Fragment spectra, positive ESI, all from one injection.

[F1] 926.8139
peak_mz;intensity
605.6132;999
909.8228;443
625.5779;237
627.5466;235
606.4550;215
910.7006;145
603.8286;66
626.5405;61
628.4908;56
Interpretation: Ion formula C59H108NO6+; adduct and structure open. RT = 27.9 min

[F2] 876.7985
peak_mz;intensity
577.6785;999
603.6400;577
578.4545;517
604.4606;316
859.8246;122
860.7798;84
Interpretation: Ion formula C55H106NO6+; adduct and structure open. This scan alone may not settle the call. RT = 27.9 min

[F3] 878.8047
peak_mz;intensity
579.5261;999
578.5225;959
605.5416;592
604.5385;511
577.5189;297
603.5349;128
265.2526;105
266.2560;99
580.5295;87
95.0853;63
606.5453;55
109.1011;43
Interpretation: Ion formula C55H106NO6+; adduct and structure open. The selected precursor is its M+2 isotope peak. RT = 27.9 min

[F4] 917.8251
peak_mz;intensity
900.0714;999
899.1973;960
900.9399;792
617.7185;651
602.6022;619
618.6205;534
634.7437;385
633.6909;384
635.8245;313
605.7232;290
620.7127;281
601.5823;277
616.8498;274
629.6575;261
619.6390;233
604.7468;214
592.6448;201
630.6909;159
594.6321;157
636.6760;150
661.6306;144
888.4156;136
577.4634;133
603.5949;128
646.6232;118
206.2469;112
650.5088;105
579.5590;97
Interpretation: Tentative composition C57H109N2O6+. This scan alone may not settle the call. RT = 28.0 min

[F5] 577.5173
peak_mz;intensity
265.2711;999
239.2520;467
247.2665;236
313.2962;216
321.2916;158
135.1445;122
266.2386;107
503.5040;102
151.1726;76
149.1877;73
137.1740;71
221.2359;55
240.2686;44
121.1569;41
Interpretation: Ion formula C37H69O4+; adduct and structure open. This scan alone may not settle the call. Some main peaks are unassigned, so the spectrum may be mixed. RT = 28.0 min

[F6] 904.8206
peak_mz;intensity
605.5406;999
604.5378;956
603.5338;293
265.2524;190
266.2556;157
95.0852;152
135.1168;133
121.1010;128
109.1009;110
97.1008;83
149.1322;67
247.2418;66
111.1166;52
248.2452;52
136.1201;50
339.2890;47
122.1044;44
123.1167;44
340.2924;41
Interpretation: Tentative composition C57H108NO6+. The selected precursor is its M+2 isotope peak. RT = 28.0 min

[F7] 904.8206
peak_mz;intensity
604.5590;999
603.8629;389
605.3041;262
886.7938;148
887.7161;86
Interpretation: Tentative composition C57H108NO6+. The selected precursor is its M+2 isotope peak. RT = 28.0 min

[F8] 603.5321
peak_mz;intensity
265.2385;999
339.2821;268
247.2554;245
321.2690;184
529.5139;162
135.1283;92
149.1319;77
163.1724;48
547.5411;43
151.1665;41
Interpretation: Tentative composition C39H71O4+. Some main peaks are unassigned, so the spectrum may be mixed. RT = 28.0 min

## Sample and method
Organism or sample type: Homo sapiens
Sample: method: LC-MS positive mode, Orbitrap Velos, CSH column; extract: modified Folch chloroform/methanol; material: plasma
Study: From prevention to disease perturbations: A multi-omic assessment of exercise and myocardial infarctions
